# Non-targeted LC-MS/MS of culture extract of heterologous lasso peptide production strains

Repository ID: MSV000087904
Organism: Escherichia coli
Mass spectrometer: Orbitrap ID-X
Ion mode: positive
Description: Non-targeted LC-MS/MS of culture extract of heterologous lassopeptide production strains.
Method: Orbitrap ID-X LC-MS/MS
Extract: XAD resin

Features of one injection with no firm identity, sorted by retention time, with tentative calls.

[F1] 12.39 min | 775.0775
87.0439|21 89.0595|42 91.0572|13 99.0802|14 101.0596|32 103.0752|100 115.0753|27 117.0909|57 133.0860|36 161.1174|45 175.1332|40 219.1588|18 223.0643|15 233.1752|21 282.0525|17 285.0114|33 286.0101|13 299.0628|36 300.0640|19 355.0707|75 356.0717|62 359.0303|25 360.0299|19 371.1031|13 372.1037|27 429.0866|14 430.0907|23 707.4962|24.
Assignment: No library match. No confident formula. Fragments with one fitting formula: 161.1174 C8H17O3+, 117.0909 C6H13O2+, 115.0753 C6H11O2+, 103.0752 C5H11O2+, 101.0596 C5H9O2+, 99.0802 C6H11O+, 89.0595 C4H9O2+, 87.0439 C4H7O2+. Commonly read as 89.0595 (polyethylene glycol unit), though other structures fit.

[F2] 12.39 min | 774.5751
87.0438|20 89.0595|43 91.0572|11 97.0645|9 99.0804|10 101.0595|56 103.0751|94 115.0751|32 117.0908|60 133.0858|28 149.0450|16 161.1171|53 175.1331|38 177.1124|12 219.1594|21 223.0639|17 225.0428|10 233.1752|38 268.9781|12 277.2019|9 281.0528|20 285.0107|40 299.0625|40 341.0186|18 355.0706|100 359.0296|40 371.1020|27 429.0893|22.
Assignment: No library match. No confident formula. Fragments with one fitting formula: 161.1171 C8H17O3+, 117.0908 C6H13O2+, 115.0751 C6H11O2+, 101.0595 C5H9O2+, 99.0804 C6H11O+, 89.0595 C4H9O2+, 87.0438 C4H7O2+. Commonly read as 89.0595 (polyethylene glycol unit), though other structures fit.

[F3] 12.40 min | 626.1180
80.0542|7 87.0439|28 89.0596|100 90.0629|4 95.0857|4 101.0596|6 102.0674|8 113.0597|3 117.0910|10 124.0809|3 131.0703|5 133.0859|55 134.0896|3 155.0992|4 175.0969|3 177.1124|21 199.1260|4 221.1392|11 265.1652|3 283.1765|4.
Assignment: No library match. No confident formula. Fragments with one fitting formula: 131.0703 C6H11O3+, 117.0910 C6H13O2+, 101.0596 C5H9O2+, 89.0596 C4H9O2+, 87.0439 C4H7O2+. Commonly read as 89.0596 (polyethylene glycol unit), though other structures fit.

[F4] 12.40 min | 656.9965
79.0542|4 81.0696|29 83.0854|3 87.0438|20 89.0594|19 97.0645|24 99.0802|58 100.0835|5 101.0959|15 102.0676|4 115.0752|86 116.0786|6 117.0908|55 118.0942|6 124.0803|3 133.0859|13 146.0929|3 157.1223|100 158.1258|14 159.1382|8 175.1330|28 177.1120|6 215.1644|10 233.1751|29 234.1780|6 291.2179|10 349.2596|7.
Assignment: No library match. No confident formula. Fragments with one fitting formula: 159.1382 C9H19O2+, 157.1223 C9H17O2+, 117.0908 C6H13O2+, 115.0752 C6H11O2+, 101.0959 C6H13O+, 89.0594 C4H9O2+, 87.0438 C4H7O2+, 81.0696 C6H9+. Commonly read as 89.0594 (polyethylene glycol unit), though other structures fit.

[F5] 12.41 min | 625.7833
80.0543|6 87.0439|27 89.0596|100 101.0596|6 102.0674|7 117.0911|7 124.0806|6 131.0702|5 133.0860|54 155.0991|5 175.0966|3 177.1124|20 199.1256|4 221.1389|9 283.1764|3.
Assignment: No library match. No confident formula. Fragments with one fitting formula: 131.0702 C6H11O3+, 117.0911 C6H13O2+, 101.0596 C5H9O2+, 89.0596 C4H9O2+, 87.0439 C4H7O2+. Commonly read as 89.0596 (polyethylene glycol unit), though other structures fit.

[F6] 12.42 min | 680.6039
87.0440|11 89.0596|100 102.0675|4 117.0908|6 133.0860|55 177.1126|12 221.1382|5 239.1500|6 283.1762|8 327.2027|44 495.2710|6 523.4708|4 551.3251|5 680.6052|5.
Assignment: C38H82NO8+; most likely C38H78O8 as [M+NH4]+. No structure assigned.
Assigned peaks: 680.6052 precursor; 327.2027 C14H31O8+; 283.1762 C12H27O7+; 239.1500 C10H23O6+; 117.0908 C6H13O2+; 87.0440 C4H7O2+
Chance of each structure for C38H78O8 [M+NH4]+: CCCCCCCCCCCCCCCCCCCCCCCCOCCOCCOCCOCCOCCOCCOCCO (in silico): 17%; other: 83%

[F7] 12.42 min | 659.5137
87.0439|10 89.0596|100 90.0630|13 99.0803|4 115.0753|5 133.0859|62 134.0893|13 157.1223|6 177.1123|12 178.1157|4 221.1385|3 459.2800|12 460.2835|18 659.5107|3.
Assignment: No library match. No confident formula. Fragments with one fitting formula: 157.1223 C9H17O2+, 115.0753 C6H11O2+, 89.0596 C4H9O2+, 87.0439 C4H7O2+. Commonly read as 89.0596 (polyethylene glycol unit), though other structures fit.

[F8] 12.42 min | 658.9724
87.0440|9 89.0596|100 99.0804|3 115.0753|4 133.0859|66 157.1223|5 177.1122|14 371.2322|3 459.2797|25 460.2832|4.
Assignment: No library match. No confident formula. Fragments with one fitting formula: 157.1223 C9H17O2+, 89.0596 C4H9O2+, 87.0440 C4H7O2+. Commonly read as 89.0596 (polyethylene glycol unit), though other structures fit.

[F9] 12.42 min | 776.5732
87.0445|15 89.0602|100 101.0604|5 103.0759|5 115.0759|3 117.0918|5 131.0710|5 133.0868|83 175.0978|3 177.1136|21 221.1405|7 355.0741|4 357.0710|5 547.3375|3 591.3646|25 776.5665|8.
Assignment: Tentative composition C38H82NO14+. Class: Organooxygen compounds.
Assigned peaks: 776.5665 precursor; 131.0710 C6H11O3+; 117.0918 C6H13O2+; 103.0759 C5H11O2+; 101.0604 C5H9O2+; 89.0602 C4H9O2+; 87.0445 C4H7O2+
Chance of each structure for C38H78O14 [M+NH4]+: CCCCCCCCCCCCOCCOCCOCCOCCOCCOCCOCCOCCOCCOCCOCCOCCOCCO: 42%; other: 58%

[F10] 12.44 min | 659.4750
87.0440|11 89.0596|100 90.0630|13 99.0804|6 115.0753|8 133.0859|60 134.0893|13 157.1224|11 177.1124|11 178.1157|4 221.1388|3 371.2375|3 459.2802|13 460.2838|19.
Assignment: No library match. No confident formula. Fragments with one fitting formula: 157.1224 C9H17O2+, 115.0753 C6H11O2+, 99.0804 C6H11O+, 89.0596 C4H9O2+, 87.0440 C4H7O2+. Commonly read as 89.0596 (polyethylene glycol unit), though other structures fit.

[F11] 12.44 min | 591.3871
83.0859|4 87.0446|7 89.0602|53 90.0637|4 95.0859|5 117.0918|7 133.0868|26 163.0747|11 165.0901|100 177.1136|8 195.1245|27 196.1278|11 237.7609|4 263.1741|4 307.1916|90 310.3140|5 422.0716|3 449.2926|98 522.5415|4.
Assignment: Tentative composition C29H60KO9+. This ion alone may not settle the call.

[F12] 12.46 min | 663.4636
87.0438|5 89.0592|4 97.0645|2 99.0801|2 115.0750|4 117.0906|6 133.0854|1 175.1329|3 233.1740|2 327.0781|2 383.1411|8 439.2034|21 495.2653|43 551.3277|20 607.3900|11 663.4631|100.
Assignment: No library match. No confident formula. Fragments with one fitting formula: 89.0592 C4H9O2+, 87.0438 C4H7O2+.

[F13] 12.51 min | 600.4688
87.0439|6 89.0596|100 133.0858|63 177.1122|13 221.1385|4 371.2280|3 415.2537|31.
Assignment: Likely Polidocanol, CCCCCCCCCCCCOCCOCCOCCOCCOCCOCCOCCOCCOCCO or a close isomer (C30H62O10, [M+NH4]+).
Assigned peaks: 415.2537 C18H39O10+; 177.1122 C8H17O4+; 89.0596 C4H9O2+; 87.0439 C4H7O2+
Chance of each structure for C30H62O10 [M+NH4]+: Polidocanol, CCCCCCCCCCCCOCCOCCOCCOCCOCCOCCOCCOCCOCCO: 86%; other: 14%

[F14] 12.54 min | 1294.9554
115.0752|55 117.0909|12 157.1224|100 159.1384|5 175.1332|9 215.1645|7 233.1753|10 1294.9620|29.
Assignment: Tentative composition C66H136NO22+. This ion alone may not settle the call.
Assigned peaks: 1294.9620 precursor; 233.1753 C12H25O4+; 215.1645 C12H23O3+; 175.1332 C9H19O3+; 159.1384 C9H19O2+; 157.1224 C9H17O2+; 117.0909 C6H13O2+; 115.0752 C6H11O2+

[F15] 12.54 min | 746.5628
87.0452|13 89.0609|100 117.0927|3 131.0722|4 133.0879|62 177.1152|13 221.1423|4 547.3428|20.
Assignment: Tentative composition C37H80NO13+. This scan alone may not settle the call.
